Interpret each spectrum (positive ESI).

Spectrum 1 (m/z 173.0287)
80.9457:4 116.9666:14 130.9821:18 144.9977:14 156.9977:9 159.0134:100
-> Neutral losses: C2H4 to 144.9977, C3H6 to 130.9821, C4H8 to 116.9666.

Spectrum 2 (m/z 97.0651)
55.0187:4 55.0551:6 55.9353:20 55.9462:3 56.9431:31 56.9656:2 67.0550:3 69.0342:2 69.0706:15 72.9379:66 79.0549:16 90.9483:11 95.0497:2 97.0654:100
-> Neutral losses: H2O to 79.0549, CO to 69.0706. Low-mass fragments fit 79.0549 C6H7+.

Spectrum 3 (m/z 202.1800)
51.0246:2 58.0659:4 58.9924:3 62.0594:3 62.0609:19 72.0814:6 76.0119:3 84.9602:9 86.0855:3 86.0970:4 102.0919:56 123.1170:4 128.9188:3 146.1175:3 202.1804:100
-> [M+H]+ of C11H23NO2, probably 4-Hydroxy-1-(2-hydroxyethyl)-2,2,6,6-tetramethylpiperidine, CC1(C)CC(O)CC(C)(C)N1CCO. Likely class: Piperidines. This scan alone may not settle the call.
Candidates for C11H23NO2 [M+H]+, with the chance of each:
  4-Hydroxy-1-(2-hydroxyethyl)-2,2,6,6-tetramethylpiperidine, CC1(C)CC(O)CC(C)(C)N1CCO: 73%
  1-(2-hydroxyethyl)-2,2,5,6-tetramethylpiperidin-4-ol, CC1C(O)CC(C)(C)N(CCO)C1C: 4%
  1-(2-hydroxyethyl)-2,2,5,5-tetramethylpiperidin-4-ol, CC1(C)CN(CCO)C(C)(C)CC1O: 3%
  not listed: 20%

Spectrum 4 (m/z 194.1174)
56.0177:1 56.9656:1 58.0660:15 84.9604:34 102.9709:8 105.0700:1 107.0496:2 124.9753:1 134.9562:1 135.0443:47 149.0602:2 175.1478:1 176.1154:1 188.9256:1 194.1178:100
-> [M]+ of C11H16NO2; best candidate, uncertain: (4-carboxyphenyl)methyl-trimethylazanium, C[N+](C)(C)Cc1ccc(C(=O)O)cc1.
Candidates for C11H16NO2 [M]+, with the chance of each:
  (4-carboxyphenyl)methyl-trimethylazanium, C[N+](C)(C)Cc1ccc(C(=O)O)cc1: 53%
  (3-carboxyphenyl)methyl-trimethylazanium, C[N+](C)(C)Cc1cccc(C(=O)O)c1: 5%
  not listed: 42%

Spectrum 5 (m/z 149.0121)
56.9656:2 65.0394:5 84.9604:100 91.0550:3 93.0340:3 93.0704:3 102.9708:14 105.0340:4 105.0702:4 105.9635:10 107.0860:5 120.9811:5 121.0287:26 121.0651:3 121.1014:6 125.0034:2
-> Neutral losses: C2H6O to 102.9708.

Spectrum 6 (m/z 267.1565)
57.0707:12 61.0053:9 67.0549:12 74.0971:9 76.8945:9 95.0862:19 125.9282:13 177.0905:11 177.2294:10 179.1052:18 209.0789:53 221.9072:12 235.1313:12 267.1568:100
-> Neutral losses: CH4O to 235.1313. Low-mass fragments fit 95.0862 C7H11+, 74.0971 C4H12N+, 67.0549 C5H7+.

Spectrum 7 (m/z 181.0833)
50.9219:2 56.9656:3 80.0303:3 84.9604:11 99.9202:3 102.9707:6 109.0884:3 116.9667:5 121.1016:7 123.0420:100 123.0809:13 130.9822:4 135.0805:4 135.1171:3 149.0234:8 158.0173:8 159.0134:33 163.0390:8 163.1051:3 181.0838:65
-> Tentative composition C8H14NaO3+.
Candidates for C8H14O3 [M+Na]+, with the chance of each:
  1-hydroxypropyl 2-methylbut-2-enoate, CC=C(C)C(=O)OC(O)CC: 27%
  4-hydroxy-4-methylheptane-2,6-dione, CC(=O)CC(C)(O)CC(C)=O: 9%
  1-hydroxypropyl 3-methylbut-2-enoate, CCC(O)OC(=O)C=C(C)C: 7%
  6-hydroxy-6-methylheptane-2,4-dione, CC(=O)CC(=O)CC(C)(C)O: 6%
  not listed: 51%

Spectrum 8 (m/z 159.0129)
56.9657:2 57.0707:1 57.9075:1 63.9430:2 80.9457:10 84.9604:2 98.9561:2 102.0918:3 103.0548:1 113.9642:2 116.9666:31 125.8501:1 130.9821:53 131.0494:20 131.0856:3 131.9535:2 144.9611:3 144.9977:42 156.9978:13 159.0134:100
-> Reads as inorganic or metal-containing ion.

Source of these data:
Mass spectrometer: Q Exactive
Preparation in this study: Chemical standards in plate wells, analysed by LC-MS/MS on a Q Exactive.
Material: chemical standards (plate 2)
Method: Q Exactive, re-run after instrument repair
Run type: standard
Data set: MSMS-Chooser - GNPS00002 CORRECT
